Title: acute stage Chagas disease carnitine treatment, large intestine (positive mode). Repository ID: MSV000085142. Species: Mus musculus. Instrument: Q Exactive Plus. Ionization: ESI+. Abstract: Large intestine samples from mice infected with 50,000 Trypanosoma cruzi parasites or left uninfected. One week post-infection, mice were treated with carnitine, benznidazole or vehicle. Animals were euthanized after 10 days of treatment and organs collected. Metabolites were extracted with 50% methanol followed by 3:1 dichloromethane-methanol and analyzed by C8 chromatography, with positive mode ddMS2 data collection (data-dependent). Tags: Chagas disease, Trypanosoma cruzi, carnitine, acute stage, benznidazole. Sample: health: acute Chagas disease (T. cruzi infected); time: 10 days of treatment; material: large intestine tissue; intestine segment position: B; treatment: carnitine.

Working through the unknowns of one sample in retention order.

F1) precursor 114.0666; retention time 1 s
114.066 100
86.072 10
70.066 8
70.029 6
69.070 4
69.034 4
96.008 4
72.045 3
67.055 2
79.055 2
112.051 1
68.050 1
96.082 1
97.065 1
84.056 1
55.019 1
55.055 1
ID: Neutral losses: CO to 86.072. Fragment formulas: 86.072 C3H8N3+, 70.029 C3H4NO+. C4H8N3O+; most likely C4H7N3O as [M+H]+. No structure assigned.

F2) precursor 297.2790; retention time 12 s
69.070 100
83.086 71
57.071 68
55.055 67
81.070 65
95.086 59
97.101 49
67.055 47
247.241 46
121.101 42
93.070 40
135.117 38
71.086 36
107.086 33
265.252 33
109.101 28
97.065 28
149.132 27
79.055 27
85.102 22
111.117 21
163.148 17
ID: Neutral losses: CH4O to 265.252. Fragments: 83.086 C6H11+, 69.070 C5H9+. Tentatively the lipid FA 18:1 methyl ester (C19H36O2, [M+H]+).

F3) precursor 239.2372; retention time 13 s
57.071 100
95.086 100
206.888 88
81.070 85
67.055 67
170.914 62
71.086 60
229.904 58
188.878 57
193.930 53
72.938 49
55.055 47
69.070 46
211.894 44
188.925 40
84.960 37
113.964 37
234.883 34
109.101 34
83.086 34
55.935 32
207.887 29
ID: Main product ions: 95.086 C7H11+, 81.070 C6H9+, 57.071 C4H9+. The ion is C16H31O+. Much of the strong signal is not assigned to this ion.

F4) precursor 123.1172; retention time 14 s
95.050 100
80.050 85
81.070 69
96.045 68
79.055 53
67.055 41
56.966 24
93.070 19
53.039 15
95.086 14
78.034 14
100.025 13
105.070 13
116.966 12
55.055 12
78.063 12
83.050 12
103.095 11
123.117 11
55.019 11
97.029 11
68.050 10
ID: Neutral losses: C2H4 to 95.086, C3H6 to 81.070, C4H8 to 67.055, C5H8 to 55.055. Assigned ions: 81.070 C6H9+, 79.055 C6H7+. The ion is C9H15+.

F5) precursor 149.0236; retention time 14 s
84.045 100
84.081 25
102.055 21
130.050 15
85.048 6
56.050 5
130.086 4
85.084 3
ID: By mass alone: 102.055 C4H8NO2+, 84.045 C4H6NO+. Possible markers: 84.045 (glutamate or glutamine fragment).

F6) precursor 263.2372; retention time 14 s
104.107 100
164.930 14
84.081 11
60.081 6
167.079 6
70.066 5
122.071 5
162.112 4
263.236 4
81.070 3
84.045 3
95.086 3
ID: By mass alone: 60.081 C3H10N+.

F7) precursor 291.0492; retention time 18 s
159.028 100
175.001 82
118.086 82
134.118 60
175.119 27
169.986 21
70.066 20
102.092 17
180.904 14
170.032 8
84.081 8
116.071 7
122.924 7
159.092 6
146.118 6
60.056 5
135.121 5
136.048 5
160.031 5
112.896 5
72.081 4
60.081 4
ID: By mass alone: 116.071 C5H10NO2+, 84.081 C5H10N+, 70.066 C4H8N+. Possible markers: 70.066 (proline immonium). Tentative formulas, best first: C8H12N4O6P+ 0.08.

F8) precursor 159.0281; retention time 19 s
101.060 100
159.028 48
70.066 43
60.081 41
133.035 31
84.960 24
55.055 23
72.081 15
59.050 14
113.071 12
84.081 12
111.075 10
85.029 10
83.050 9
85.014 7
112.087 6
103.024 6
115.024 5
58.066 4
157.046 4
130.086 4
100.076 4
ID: Neutral losses: C2H2O3 to 85.029. By mass alone: 85.029 C4H5O2+, 83.050 C5H7O+, 59.050 C3H7O+, 55.055 C4H7+.
